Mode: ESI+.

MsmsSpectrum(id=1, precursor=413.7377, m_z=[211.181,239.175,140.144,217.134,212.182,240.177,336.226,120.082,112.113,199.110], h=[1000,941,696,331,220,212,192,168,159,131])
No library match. No formula scored well. Fragments with one fitting formula: 140.144 C9H18N+, 112.113 C7H14N+. Eluted at 352 s.

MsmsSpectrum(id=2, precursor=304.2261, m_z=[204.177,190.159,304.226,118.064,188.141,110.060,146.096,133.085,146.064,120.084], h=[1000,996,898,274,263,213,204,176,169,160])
Best ion formula, uncertain: C19H30NO2+. (p = 0.59). Eluted at 353 s.
Peak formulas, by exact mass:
110.060 C6H8NO+
146.096 C10H12N+
190.159 C13H20N+
204.177 C14H22N+
304.226 C19H30NO2+ (precursor)

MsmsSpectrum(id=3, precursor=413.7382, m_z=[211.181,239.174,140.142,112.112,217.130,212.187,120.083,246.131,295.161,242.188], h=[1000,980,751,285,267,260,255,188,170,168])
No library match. No formula scored well. Fragments with one fitting formula: 140.142 C9H18N+, 112.112 C7H14N+. Eluted at 354 s.

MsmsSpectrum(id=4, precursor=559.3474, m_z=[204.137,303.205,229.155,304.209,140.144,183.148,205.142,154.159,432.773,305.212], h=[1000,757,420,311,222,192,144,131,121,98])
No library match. No formula scored well. Fragments with one fitting formula: 154.159 C10H20N+, 140.144 C9H18N+. Eluted at 354 s.

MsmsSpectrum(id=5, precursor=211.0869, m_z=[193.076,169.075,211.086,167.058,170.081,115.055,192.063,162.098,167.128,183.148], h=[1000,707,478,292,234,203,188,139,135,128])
C13H11N2O+; most likely C13H10N2O as [M+H]+. No structure assigned. Eluted at 358 s.

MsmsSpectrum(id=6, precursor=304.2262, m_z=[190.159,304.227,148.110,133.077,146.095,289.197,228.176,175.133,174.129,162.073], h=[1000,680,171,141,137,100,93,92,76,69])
Best ion formula, uncertain: C19H30NO2+. (p = 0.59). Eluted at 360 s.
Peak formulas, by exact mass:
146.095 C10H12N+
174.129 C12H16N+
190.159 C13H20N+
228.176 C16H22N+ loss of C3H8O2
304.227 C19H30NO2+ (precursor)

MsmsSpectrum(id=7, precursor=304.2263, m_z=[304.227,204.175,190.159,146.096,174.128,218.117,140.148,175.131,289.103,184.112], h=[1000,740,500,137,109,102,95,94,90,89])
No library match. Formula candidates: C19H30NO2+ (62% of fragment height). Under C19H30NO2+: main product ions: 218.117 C13H16NO2+, 204.175 C14H22N+, 190.159 C13H20N+, 174.128 C12H16N+, 146.096 C10H12N+. Eluted at 361 s.

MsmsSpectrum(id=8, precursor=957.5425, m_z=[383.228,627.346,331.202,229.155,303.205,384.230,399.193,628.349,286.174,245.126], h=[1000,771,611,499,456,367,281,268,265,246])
C51H73N8O10+; most likely C51H72N8O10 as [M+H]+. No structure assigned. (p = 0.77). Eluted at 366 s.

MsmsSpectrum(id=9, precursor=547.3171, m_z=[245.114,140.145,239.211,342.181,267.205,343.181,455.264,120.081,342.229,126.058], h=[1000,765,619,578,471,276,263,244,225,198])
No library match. No formula scored well. Fragments with one fitting formula: 140.145 C9H18N+. Eluted at 368 s.

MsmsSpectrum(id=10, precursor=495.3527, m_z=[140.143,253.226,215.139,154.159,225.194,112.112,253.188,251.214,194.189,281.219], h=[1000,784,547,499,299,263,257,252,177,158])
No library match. No formula scored well. Fragments with one fitting formula: 154.159 C10H20N+, 140.143 C9H18N+, 112.112 C7H14N+. Eluted at 368 s.

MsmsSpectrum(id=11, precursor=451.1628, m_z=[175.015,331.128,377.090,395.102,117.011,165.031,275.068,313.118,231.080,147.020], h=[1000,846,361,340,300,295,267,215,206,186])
Best ion formula, uncertain: C19H33O8P2+. (p = 0.61). Eluted at 369 s.
Peak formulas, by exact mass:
147.020 C5H8O3P+
165.031 C5H10O4P+
175.015 C6H8O4P+
313.118 C15H22O5P+
377.090 C15H23O7P2+ loss of C4H10O
395.102 C15H25O8P2+ loss of C4H8

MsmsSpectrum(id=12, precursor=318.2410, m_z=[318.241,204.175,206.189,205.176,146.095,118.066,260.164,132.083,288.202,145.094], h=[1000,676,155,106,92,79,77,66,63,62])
Best ion formula, uncertain: C20H32NO2+. A better scan would help confirm this. (p = 0.80). Eluted at 373 s.
Peak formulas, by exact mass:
118.066 C8H8N+
146.095 C10H12N+
204.175 C14H22N+
206.189 C14H24N+
260.164 C16H22NO2+ loss of C4H10
318.241 C20H32NO2+ (precursor)

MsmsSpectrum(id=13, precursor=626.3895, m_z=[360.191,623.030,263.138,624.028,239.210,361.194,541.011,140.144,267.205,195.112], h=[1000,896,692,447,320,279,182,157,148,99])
Best ion formula, uncertain: C34H52N5O6+. (p = 0.58). Eluted at 376 s.
Peak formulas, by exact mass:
140.144 C9H18N+

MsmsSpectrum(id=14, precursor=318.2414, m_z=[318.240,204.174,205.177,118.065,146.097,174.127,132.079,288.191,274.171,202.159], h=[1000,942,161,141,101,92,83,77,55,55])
Best ion formula, uncertain: C20H32NO2+. (p = 0.87). Eluted at 378 s.
Peak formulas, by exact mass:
118.065 C8H8N+
146.097 C10H12N+
174.127 C12H16N+
202.159 C14H20N+
204.174 C14H22N+
318.240 C20H32NO2+ (precursor)

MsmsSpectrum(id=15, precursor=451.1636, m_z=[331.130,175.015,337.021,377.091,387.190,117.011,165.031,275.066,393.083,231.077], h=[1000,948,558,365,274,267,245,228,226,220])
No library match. Formula candidates: C21H28N2O7P+ (96% of fragment height). Eluted at 382 s.

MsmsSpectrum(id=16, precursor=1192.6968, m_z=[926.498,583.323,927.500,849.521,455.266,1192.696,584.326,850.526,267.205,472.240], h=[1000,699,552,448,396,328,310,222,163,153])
Best ion formula, uncertain: C60H94N11O14+. (p = 0.59). Eluted at 383 s.

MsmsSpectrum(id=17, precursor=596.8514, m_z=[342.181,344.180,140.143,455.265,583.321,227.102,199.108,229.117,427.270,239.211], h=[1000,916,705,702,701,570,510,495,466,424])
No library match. No formula scored well. Fragments with one fitting formula: 140.143 C9H18N+. Eluted at 384 s.

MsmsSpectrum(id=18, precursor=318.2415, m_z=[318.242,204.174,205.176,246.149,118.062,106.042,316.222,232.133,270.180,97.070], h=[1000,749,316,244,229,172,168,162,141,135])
Best ion formula, uncertain: C20H32NO2+. Eluted at 385 s.

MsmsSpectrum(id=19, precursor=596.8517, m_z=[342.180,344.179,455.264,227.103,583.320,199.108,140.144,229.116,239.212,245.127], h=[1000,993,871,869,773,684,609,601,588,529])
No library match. No formula scored well. Fragments with one fitting formula: 140.144 C9H18N+. Eluted at 386 s.

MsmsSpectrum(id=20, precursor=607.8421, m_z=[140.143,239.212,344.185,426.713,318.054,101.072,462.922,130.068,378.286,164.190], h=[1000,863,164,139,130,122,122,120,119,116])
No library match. No formula scored well. Fragments with one fitting formula: 140.143 C9H18N+, 101.072 C4H9N2O+. Eluted at 386 s.

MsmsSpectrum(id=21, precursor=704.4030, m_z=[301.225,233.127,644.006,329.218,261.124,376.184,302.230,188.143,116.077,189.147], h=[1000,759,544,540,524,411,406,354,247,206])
C39H54N5O7+; most likely C39H53N5O7 as [M+H]+. No structure assigned. Class: Carboxylic acids and derivatives. A better scan would help confirm this. (p = 0.76). Eluted at 395 s.
Peak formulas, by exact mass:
188.143 C13H18N+
261.124 C14H17N2O3+
329.218 C15H29N4O4+

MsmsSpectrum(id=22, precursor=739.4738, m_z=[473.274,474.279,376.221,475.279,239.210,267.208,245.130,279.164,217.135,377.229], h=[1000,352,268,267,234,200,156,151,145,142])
C40H63N6O7+; most likely C40H62N6O7 as [M+H]+. No structure assigned. (p = 0.80). Eluted at 406 s.
Peak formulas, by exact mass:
217.135 C13H17N2O+
239.210 C14H27N2O+
245.130 C14H17N2O2+
267.208 C15H27N2O2+

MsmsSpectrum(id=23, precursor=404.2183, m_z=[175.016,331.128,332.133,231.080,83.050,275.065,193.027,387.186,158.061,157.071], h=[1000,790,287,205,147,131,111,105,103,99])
Best ion formula, uncertain: C21H30N3O5+. A better scan would help confirm this. (p = 0.70). Eluted at 418 s.
Peak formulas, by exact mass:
83.050 C5H7O+
158.061 C10H8NO+
193.027 C8H5N2O4+
275.065 C13H11N2O5+
331.128 C17H19N2O5+ loss of C4H11N

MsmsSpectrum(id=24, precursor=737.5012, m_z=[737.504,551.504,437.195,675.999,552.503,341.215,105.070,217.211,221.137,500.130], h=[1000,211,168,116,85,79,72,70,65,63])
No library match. No formula scored well. Eluted at 443 s.

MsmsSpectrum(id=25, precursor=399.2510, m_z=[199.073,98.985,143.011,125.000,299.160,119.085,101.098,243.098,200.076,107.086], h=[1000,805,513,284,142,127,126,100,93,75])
Likely Tri(butoxyethyl)phosphate, CCCCOCCOP(=O)(OCCOCCCC)OCCOCCCC (C18H39O7P, [M+H]+). A better scan would help confirm this. (p = 0.73). Eluted at 464 s.
Peak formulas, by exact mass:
98.985 H4O4P+
101.098 C6H13O+
107.086 C8H11+
119.085 C9H11+
125.000 C2H6O4P+
143.011 C2H8O5P+
199.073 C6H16O5P+
243.098 C8H20O6P+
299.160 C12H28O6P+
Chance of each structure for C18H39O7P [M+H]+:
73% Tri(butoxyethyl)phosphate, CCCCOCCOP(=O)(OCCOCCCC)OCCOCCCC
5% tris[1-(2-methylpropoxy)ethyl] phosphate, CC(C)COC(C)OP(=O)(OC(C)OCC(C)C)OC(C)OCC(C)C
4% tris[2-(2-methylpropoxy)ethyl] phosphate, CC(C)COCCOP(=O)(OCCOCC(C)C)OCCOCC(C)C
18% something else

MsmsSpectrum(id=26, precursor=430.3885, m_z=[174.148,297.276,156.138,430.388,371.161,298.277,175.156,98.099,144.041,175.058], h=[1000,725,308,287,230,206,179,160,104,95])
Best ion formula, uncertain: C25H52NO4+. A better scan would help confirm this. (p = 0.84). Eluted at 467 s.
Peak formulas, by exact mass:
156.138 C9H18NO+
174.148 C9H20NO2+
430.388 C25H52NO4+ (precursor)
Chance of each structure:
43% bis(2-hydroxyethyl)-methyl-(2-octadecanoyloxyethyl)azanium, CCCCCCCCCCCCCCCCCC(=O)OCC[N+](C)(CCO)CCO as [M]+
3% 2-(2-prop-2-enoxyethoxy)ethyl octadecanoate, C=CCOCCOCCOC(=O)CCCCCCCCCCCCCCCCC as [M+NH4]+
54% something else

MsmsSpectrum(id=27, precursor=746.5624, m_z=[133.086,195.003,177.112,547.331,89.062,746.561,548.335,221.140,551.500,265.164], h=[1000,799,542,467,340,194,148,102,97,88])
Best ion formula, uncertain: C37H80NO13+. Class: Organooxygen compounds. (p = 0.75). Eluted at 488 s.
Peak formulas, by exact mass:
89.062 C4H9O2+
133.086 C6H13O3+
177.112 C8H17O4+
221.140 C10H21O5+
265.164 C12H25O6+
547.331 C24H51O13+
551.500 C35H67O4+
746.561 C37H80NO13+ (precursor)

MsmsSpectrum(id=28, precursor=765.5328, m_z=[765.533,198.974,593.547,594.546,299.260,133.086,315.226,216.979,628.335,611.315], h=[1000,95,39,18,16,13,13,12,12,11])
Best ion formula, uncertain: C38H78NaO13+. Another ion of the same compound would help confirm this. (p = 0.72). Eluted at 499 s.
Peak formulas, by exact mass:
133.086 C6H13O3+
198.974 C3H3O10+
299.260 C18H35O3+
765.533 C38H78NaO13+ (precursor)

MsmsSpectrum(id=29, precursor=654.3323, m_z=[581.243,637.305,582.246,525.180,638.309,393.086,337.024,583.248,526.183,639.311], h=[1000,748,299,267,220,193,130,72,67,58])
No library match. Formula candidates: C42H44N3O4+ (100% of fragment height). Neutral losses: NH3 to 637.305. Eluted at 507 s.

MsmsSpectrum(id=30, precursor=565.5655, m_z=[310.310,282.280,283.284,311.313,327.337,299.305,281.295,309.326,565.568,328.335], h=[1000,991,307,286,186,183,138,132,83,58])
[M+H]+ of C36H72N2O2; probably N-[2-(hexadecanoylamino)ethyl]octadecanamide, CCCCCCCCCCCCCCCCCC(=O)NCCNC(=O)CCCCCCCCCCCCCCC or a near isomer. Class: Fatty Acyls. (p = 0.75). Eluted at 520 s.
Peak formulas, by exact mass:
281.295 C18H37N2+
282.280 C18H36NO+
299.305 C18H39N2O+
309.326 C20H41N2+
310.310 C20H40NO+
327.337 C20H43N2O+
565.568 C36H73N2O2+ (precursor)
Chance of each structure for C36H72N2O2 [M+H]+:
75% N-[2-(hexadecanoylamino)ethyl]octadecanamide, CCCCCCCCCCCCCCCCCC(=O)NCCNC(=O)CCCCCCCCCCCCCCC
25% something else

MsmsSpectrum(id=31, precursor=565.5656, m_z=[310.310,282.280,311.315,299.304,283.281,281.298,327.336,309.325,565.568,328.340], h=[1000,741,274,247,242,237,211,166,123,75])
[M+H]+ of C36H72N2O2; probably N-[2-(hexadecanoylamino)ethyl]octadecanamide, CCCCCCCCCCCCCCCCCC(=O)NCCNC(=O)CCCCCCCCCCCCCCC or a near isomer. Class: Fatty Acyls. (p = 0.75). Eluted at 522 s.
Peak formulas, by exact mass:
281.298 C18H37N2+
282.280 C18H36NO+
299.304 C18H39N2O+
309.325 C20H41N2+
310.310 C20H40NO+
327.336 C20H43N2O+
565.568 C36H73N2O2+ (precursor)
Chance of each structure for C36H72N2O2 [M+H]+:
75% N-[2-(hexadecanoylamino)ethyl]octadecanamide, CCCCCCCCCCCCCCCCCC(=O)NCCNC(=O)CCCCCCCCCCCCCCC
25% something else

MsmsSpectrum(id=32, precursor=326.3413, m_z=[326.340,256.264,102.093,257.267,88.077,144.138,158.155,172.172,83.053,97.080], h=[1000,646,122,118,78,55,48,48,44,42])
C21H44NO+; most likely C21H43NO as [M+H]+. No structure assigned. Class: Fatty Acyls. (p = 0.90). Eluted at 534 s.
Peak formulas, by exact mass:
88.077 C4H10NO+
102.093 C5H12NO+
144.138 C8H18NO+
158.155 C9H20NO+
172.172 C10H22NO+
256.264 C16H34NO+ loss of C5H10
326.340 C21H44NO+ (precursor)
Chance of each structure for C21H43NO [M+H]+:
16% amylamine-C16:0, CCCCCCCCCCCCCCCC(=O)NCCCCC
10% N-(3-methylbutyl)hexadecanamide, CCCCCCCCCCCCCCCC(=O)NCCC(C)C
6% CCCCCCCCCCCCCCCC(=O)NCC(C)CC (in silico)
68% something else

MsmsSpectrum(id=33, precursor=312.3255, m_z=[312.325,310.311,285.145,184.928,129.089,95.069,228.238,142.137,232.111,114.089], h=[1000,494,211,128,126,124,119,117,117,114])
Best ion formula, uncertain: C20H42NO+. A better scan would help confirm this. Eluted at 536 s.

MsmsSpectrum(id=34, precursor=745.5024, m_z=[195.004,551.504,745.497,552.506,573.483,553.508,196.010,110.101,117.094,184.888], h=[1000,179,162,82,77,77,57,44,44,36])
Best ion formula, uncertain: C38H75NaO10P+. Eluted at 544 s.

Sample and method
Organism: Staphylococcus aureus
MS platform: maxis
Preparation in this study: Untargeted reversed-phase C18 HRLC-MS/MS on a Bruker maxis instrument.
Medium: RPMI
Dataset: UCSD U01 iARM Preliminary Metabolomics Untargeted RP-C18
Tags: UCSD U01
